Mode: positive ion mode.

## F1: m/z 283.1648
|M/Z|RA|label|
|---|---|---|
|89.0603|0.04||
|106.0667|0.03||
|117.0926|0.10||
|121.0777|0.13||
|123.0933|0.05||
|123.1184|0.02||
|124.0758|0.05|C7H10NO+|
|135.1033|0.05||
|149.0709|1.00|C8H9N2O+|
|150.0746|0.10||
|163.1251|0.07||
|166.0759|0.05||
|167.0814|0.40|C8H11N2O2+|
|168.0873|0.03||
|185.1255|0.03||
|202.1075|0.06|C9H16NO4+|
|207.1126|0.65|C11H15N2O2+|
|208.1159|0.09||
|211.0894|0.03||
Assignment: Likely formula C14H22N2O4 ([M+H]+, ion C14H23N2O4+). Likely class: Benzene and substituted derivatives. A better scan would help confirm this. Eluted at 133 s.

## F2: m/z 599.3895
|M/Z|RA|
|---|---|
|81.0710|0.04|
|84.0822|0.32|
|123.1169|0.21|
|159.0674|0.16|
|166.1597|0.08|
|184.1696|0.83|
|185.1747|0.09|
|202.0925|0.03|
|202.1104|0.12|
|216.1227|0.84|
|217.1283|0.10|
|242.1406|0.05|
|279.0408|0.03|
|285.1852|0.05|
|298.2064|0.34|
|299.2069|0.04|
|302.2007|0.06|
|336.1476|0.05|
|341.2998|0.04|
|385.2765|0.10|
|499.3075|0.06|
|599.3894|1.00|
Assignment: Low-mass fragments fit 166.1597 C11H20N+, 123.1169 C9H15+. Eluted at 133 s.

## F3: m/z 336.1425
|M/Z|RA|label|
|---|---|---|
|88.0765|0.01|C4H10NO+|
|145.0735|0.02|C7H10N2Na+|
|188.0793|0.02|C8H11N3NaO+|
|214.0585|0.12|C9H9N3NaO2+|
|215.0646|0.01||
|293.1404|0.01||
|319.1164|0.03|C16H16N4NaO2+|
|320.1251|0.01||
|336.1426|1.00|C16H19N5NaO2+ (precursor)|
Assignment: Likely formula C16H19N5O2 ([M+Na]+, ion C16H19N5NaO2+). Eluted at 133 s.

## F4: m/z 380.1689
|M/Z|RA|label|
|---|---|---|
|188.0798|0.03|C8H11N3NaO+|
|189.0873|0.01||
|189.1030|0.02|C11H13N2O+|
|214.0584|0.09|C9H9N3NaO2+|
|215.0642|0.01||
|215.0829|0.01||
|336.1448|0.01|C16H19N5NaO2+|
|362.1253|0.01||
|363.1430|0.04|C18H20N4NaO3+|
|380.1695|1.00|C18H23N5NaO3+ (precursor)|
Assignment: Likely formula C18H23N5O3 ([M+Na]+, ion C18H23N5NaO3+). This ion alone may not settle the call. Eluted at 134 s.

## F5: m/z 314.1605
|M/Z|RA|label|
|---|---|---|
|89.0612|0.10||
|102.0928|0.04||
|103.0769|0.16||
|106.0664|0.04|C7H8N+|
|108.0696|0.04||
|123.0918|1.00|C7H11N2+|
|123.1177|0.02||
|124.0953|0.08||
|125.1089|0.11||
|133.0876|0.05||
|147.1031|0.05||
|149.0609|0.09|C9H9O2+|
|149.0729|0.25||
|166.0974|0.07|C8H12N3O+|
|228.0773|0.05|C12H10N3O2+|
|297.1965|0.06||
Assignment: Likely formula C16H19N5O2 ([M+H]+, ion C16H20N5O2+). This ion alone may not settle the call. Eluted at 135 s.

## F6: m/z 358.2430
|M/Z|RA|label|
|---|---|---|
|87.0445|0.02||
|89.0602|0.78|C4H9O2+|
|90.0635|0.04||
|103.0757|1.00|C5H11O2+ (*CCOCCOC)|
|104.0790|0.06||
|133.0859|0.54||
|134.0893|0.04||
|147.1014|0.40|C7H15O3+ (*CCOCCOCCOC)|
|148.1047|0.04||
|177.1120|0.14|C8H17O4+|
|253.1643|0.02||
|297.1907|0.02||
|341.2165|0.33||
|342.2201|0.07||
Assignment: Likely COCCOCCOCCOCCOCCOCCOCCO (C15H32O8, [M+NH4]+). Likely class: Organooxygen compounds. Eluted at 135 s.
Chance of each structure for C15H32O8 [M+NH4]+: COCCOCCOCCOCCOCCOCCOCCO: 0.76; not listed: 0.24

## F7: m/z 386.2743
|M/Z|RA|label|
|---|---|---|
|87.0445|0.05|C4H7O2+|
|89.0602|0.68|C4H9O2+|
|90.0636|0.03||
|102.0917|0.02||
|103.0392|0.07|C4H7O3+|
|103.0756|1.00|C5H11O2+|
|104.0790|0.06||
|133.0859|0.70||
|134.0894|0.05||
|147.1014|0.55|C7H15O3+|
|148.1049|0.04||
|177.1120|0.25|C8H17O4+|
|178.1152|0.02||
|191.1273|0.02||
|193.0972|0.03||
|221.1382|0.04||
|239.1488|0.03||
|253.1630|0.05||
|297.1888|0.04||
|341.2165|0.73||
|342.2199|0.15||
|386.2743|0.47|C17H40NO8+ (precursor)|
Assignment: Tentative composition C17H40NO8+. Eluted at 135 s.

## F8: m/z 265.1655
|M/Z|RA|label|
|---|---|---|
|75.1011|0.22||
|83.0867|0.02||
|88.0761|0.04|C4H10NO+|
|89.0609|0.02||
|100.0760|0.65|C5H10NO+|
|101.0795|0.03||
|102.0564|0.05||
|103.0766|0.02||
|149.0709|0.03|C8H9N2O+|
|167.0815|0.04|C8H11N2O2+|
|175.0500|0.04||
|184.1358|0.07||
|192.0764|0.08|C9H10N3O2+|
|220.1081|0.03|C11H14N3O2+|
|248.1157|0.02||
|248.1390|0.37|C13H18N3O2+|
|249.1424|0.07||
|265.1655|1.00|C13H21N4O2+ (precursor)|
Assignment: Likely formula C13H20N4O2 ([M+H]+, ion C13H21N4O2+). Likely class: Benzene and substituted derivatives. Eluted at 136 s.

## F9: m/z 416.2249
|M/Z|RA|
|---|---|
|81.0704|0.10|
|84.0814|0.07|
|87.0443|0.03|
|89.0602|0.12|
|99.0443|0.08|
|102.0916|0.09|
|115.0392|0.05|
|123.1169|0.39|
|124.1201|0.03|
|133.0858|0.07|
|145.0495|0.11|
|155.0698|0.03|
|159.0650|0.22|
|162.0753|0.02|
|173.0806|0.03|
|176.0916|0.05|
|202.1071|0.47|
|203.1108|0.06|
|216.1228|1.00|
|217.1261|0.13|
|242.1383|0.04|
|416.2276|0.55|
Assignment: Low-mass fragments fit 123.1169 C9H15+, 115.0392 C5H7O3+, 102.0916 C5H12NO+, 99.0443 C5H7O2+, 89.0602 C4H9O2+, 84.0814 C5H10N+, 81.0704 C6H9+. Eluted at 136 s.

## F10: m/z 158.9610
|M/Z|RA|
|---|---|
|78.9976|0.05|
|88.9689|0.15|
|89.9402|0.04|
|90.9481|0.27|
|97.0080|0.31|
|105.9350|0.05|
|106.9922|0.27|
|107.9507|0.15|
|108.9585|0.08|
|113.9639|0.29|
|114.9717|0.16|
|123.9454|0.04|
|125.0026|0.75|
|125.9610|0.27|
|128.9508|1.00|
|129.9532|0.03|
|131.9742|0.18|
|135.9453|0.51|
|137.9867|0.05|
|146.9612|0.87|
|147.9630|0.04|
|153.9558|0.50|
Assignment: Reads as inorganic or metal-containing ion. Eluted at 138 s.

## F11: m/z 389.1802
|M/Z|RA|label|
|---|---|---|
|83.0497|0.08|C5H7O+|
|89.0611|0.05||
|101.0610|0.04||
|103.0769|0.03||
|111.0456|0.14||
|127.0769|0.04||
|129.0560|0.03||
|133.0873|0.03||
|149.0233|1.00|C8H5O3+|
|155.0701|0.89||
|156.0759|0.07||
|167.0363|0.11||
|173.0808|0.28|C8H13O4+|
|217.1070|0.14|C10H17O5+|
|261.1365|0.04||
|345.1549|0.06|C16H25O8+|
|389.1808|0.39|C18H29O9+ (precursor)|
Assignment: Tentatively 1,4,7,14,17-pentaoxacyclotricosane-8,13,18,23-tetrone, O=C1CCCCC(=O)OCCOC(=O)CCCCC(=O)OCCOCCO1 (C18H28O9, [M+H]+). Eluted at 138 s.
Chance of each structure for C18H28O9 [M+H]+: 1,4,7,14,17-pentaoxacyclotricosane-8,13,18,23-tetrone, O=C1CCCCC(=O)OCCOC(=O)CCCCC(=O)OCCOCCO1: 0.64; not listed: 0.36

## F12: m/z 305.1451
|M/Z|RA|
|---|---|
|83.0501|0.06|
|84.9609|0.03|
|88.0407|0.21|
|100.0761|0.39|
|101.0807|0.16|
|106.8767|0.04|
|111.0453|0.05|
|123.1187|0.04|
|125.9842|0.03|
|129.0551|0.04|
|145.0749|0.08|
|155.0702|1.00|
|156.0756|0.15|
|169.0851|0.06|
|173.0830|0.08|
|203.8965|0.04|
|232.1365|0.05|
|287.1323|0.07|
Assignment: Low-mass fragments fit 100.0761 C5H10NO+. Tentative formulas, best first: C11H21N4O6+ (41% of fragment height). Eluted at 139 s.

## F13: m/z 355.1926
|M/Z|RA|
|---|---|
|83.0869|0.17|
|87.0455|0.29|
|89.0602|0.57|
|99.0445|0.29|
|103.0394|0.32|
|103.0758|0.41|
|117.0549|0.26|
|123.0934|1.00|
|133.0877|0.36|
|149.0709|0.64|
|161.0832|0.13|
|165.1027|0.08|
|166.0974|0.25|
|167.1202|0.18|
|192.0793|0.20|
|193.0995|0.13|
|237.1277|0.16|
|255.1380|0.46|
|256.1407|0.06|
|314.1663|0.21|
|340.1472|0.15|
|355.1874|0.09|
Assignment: Low-mass fragments fit 166.0974 C8H12N3O+, 117.0549 C5H9O3+, 103.0758 C5H11O2+, 103.0394 C4H7O3+, 99.0445 C5H7O2+, 89.0602 C4H9O2+. Often a marker: 89.0602 (polyethylene glycol unit); isomers are possible. Eluted at 139 s.

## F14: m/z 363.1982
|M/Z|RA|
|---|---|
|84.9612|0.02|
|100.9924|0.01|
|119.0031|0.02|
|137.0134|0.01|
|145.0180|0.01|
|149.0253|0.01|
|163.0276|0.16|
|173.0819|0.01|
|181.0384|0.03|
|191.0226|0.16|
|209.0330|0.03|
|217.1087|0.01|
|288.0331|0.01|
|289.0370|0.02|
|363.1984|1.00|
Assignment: Composition C15H32NaO8+; not identified further. This ion alone may not settle the call. Eluted at 141 s.

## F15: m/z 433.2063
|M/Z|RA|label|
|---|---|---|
|83.0497|0.07|C5H7O+|
|111.0443|0.16|C6H7O2+|
|113.0599|0.03||
|127.0755|0.05|C7H11O2+|
|129.0547|0.05|C6H9O3+|
|155.0702|1.00||
|156.0735|0.10||
|173.0808|0.22|C8H13O4+|
|174.0841|0.02||
|199.0962|0.02||
|217.1069|0.16|C10H17O5+|
|218.1103|0.02||
|261.1327|0.02||
|345.1536|0.02||
|389.1802|0.07|C18H29O9+|
|433.2068|0.34|C20H33O10+ (precursor)|
Assignment: Tentatively 1,4,7,14,17,20-hexaoxacyclohexacosane-8,13,21,26-tetrone, O=C1CCCCC(=O)OCCOCCOC(=O)CCCCC(=O)OCCOCCO1 (C20H32O10, [M+H]+). Likely class: Carboxylic acids and derivatives. Eluted at 142 s.
Chance of each structure for C20H32O10 [M+H]+: 1,4,7,14,17,20-hexaoxacyclohexacosane-8,13,21,26-tetrone, O=C1CCCCC(=O)OCCOCCOC(=O)CCCCC(=O)OCCOCCO1: 0.67; not listed: 0.33

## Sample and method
Organism or sample type: Homo sapiens
Acquired on: Q Exactive
Preparation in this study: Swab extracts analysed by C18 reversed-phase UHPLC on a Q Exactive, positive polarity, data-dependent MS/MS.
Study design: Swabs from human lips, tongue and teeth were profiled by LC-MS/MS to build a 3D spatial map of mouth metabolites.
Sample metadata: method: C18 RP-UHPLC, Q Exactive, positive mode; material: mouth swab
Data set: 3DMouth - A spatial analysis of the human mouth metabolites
Keywords: Human, Swab, Mouth, Teeth
